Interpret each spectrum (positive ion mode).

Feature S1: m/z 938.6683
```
131.0015(60)
220.1901(82) <C11H26NO3+>
321.3184(74)
661.6127(999) <C43H81O4+>
```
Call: Likely formula C49H93O13P ([M+NH4]+, ion C49H97NO13P+). (p = 0.81).

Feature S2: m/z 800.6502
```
184.0727(999) <C5H15NO4P+>
800.6505(57) <C46H91NO7P+ (precursor)>
```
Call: Likely the lipid PC O-38:2 (C46H90NO7P, [M+H]+). (p = 0.89).

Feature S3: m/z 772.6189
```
184.0727(999) <C5H15NO4P+>
772.6164(70) <C44H87NO7P+ (precursor)>
```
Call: Likely formula C44H86NO7P ([M+H]+, ion C44H87NO7P+). (p = 0.73).

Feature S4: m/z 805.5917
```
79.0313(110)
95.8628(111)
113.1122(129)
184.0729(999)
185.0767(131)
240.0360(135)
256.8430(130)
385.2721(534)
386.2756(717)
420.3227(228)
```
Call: Best ion formula, uncertain: C47H83NO7P+.

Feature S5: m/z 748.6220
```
184.0728(999) <C5H15NO4P+>
748.6188(80) <C42H87NO7P+ (precursor)>
```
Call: Likely the lipid PC O-34:0 (C42H86NO7P, [M+H]+). (p = 0.84).

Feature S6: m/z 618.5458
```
57.0345(131)
91.8756(171)
164.9937(191)
361.2715(999) <C23H37O3+>
```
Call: Best ion formula, uncertain: C39H72NO4+. (p = 0.79).
Candidates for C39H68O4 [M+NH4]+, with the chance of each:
  triacontyl 3-(3,4-dihydroxyphenyl)prop-2-enoate, CCCCCCCCCCCCCCCCCCCCCCCCCCCCCCOC(=O)C=Cc1ccc(O)c(O)c1 12%
  not listed 88%

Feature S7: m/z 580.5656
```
67.9199(187)
81.9884(238)
83.0765(223)
153.0534(255)
250.2520(335) <C17H32N+>
256.2234(223)
264.2679(999) <C18H34N+>
278.2841(679) <C19H36N+>
286.0377(240)
431.8257(229)
492.9034(241)
```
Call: Likely the lipid Cer 37:1;O2 (C37H73NO3, [M+H]+). (p = 0.72).

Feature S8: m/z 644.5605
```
57.0701(991) <C4H9+>
71.0854(563) <C5H11+>
71.9838(397)
75.0438(581) <C3H7O2+>
121.1011(779) <C9H13+>
131.8375(480)
133.1008(680) <C10H13+>
147.1177(523)
161.1318(670) <C12H17+>
293.2252(683) <C22H29+>
311.2366(999) <C22H31O+>
385.2723(994)
420.7480(572)
594.3027(565)
609.5315(592)
```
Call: Best ion formula, uncertain: C41H74NO4+. (p = 0.74).

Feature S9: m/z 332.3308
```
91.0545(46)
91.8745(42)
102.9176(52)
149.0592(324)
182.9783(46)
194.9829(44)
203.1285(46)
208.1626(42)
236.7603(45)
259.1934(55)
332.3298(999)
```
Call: Best ion formula, uncertain: C23H42N+.

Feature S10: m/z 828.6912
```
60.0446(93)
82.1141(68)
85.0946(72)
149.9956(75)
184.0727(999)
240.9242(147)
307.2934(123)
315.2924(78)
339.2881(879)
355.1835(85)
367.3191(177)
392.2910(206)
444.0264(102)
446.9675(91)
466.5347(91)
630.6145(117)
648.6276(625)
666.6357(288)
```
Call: Neutral losses: C6H10O5 to 666.6357, C6H12O6 to 648.6276. No confident formula. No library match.

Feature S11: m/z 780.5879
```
54.9217(29)
62.0213(34)
70.0654(39)
79.0542(50) <C6H7+>
80.0915(31)
81.0697(86) <C6H9+>
95.0854(58) <C7H11+>
147.8192(35)
241.9140(41)
307.2984(95) <C21H39O+>
389.3035(999) <C25H41O3+>
392.2921(328)
639.5637(80)
647.4041(48)
```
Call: Tentatively the lipid PE O-40:5 (C45H82NO7P, [M+H]+). (p = 0.50).

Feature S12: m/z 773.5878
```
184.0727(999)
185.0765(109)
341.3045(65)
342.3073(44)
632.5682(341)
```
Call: Ion formula C43H83NO8P+; adduct and structure open. What was isolated is the M+1 isotope of that ion. (p = 0.98).

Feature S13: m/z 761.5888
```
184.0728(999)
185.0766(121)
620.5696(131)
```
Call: Ion formula C42H83NO8P+; adduct and structure open. What was isolated is the M+1 isotope of that ion. (p = 0.98).

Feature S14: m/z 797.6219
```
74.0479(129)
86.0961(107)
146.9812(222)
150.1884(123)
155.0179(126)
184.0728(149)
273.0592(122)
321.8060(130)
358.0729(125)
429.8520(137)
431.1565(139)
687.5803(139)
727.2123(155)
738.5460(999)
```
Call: Best ion formula, uncertain: C44H88NNaO7P+. What was isolated is the M+1 isotope of that ion.

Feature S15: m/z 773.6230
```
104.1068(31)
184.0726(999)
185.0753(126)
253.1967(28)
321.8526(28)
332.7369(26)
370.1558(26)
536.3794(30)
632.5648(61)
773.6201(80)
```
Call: Likely the lipid PC O-36:2 (C44H86NO7P, [M+H]+). What was isolated is the M+1 isotope of that ion. (p = 0.88).

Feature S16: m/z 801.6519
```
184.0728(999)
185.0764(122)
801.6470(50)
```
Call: Likely the lipid PC O-38:2 (C46H90NO7P, [M+H]+). What was isolated is the M+1 isotope of that ion. (p = 0.80).

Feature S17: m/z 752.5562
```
63.0774(117)
73.9262(128)
100.0841(143)
120.9657(201)
164.0078(912) <C2H8NNaO4P+>
164.8231(171)
184.0724(291)
186.0779(173)
244.2551(182)
262.9059(591)
292.2497(142)
307.3004(183)
360.8805(172)
434.3755(173) <C24H53NO3P+>
701.9385(193)
709.5137(999) <C39H75NaO7P+ loss of C2H5N>
743.7203(183)
752.5548(815) <C41H80NNaO7P+ (precursor)>
```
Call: Likely formula C41H80NO7P ([M+Na]+, ion C41H80NNaO7P+). (p = 0.71).

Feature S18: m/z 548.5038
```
56.0551(99)
107.0489(855) <C7H7O+>
149.0592(999) <C9H9O2+>
167.0693(797) <C9H11O3+>
419.3511(491) <C27H47O3+>
494.9618(163)
```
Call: Likely Irganox 1076, CCCCCCCCCCCCCCCCCCOC(=O)CCc1cc(C(C)(C)C)c(O)c(C(C)(C)C)c1 or a close isomer (C35H62O3, [M+NH4]+). (p = 0.71).
Candidates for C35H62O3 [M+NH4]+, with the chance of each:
  Irganox 1076, CCCCCCCCCCCCCCCCCCOC(=O)CCc1cc(C(C)(C)C)c(O)c(C(C)(C)C)c1 71%
  octadecyl 3-(2,3-ditert-butyl-4-hydroxyphenyl)propanoate, CCCCCCCCCCCCCCCCCCOC(=O)CCc1ccc(O)c(C(C)(C)C)c1C(C)(C)C 5%
  not listed 24%

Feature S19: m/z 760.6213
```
184.0727(999) <C5H15NO4P+>
619.5643(173) <C40H75O4+>
760.6133(63) <C43H87NO7P+ (precursor)>
```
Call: Likely the lipid PC O-35:1 (C43H86NO7P, [M+H]+). (p = 0.81).

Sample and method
Sample origin: Homo sapiens
Acquired on: Thermo Q Exactive Orbitrap
Preparation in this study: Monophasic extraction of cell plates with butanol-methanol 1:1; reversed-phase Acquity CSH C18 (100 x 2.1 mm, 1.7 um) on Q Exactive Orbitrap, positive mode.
Extract: butanol-methanol 1:1
Genotype: THEM6 overexpression
Material: prostate cancer cells
Strain: CWR22res
Run details: condition: CWR22res_T6_OE
Data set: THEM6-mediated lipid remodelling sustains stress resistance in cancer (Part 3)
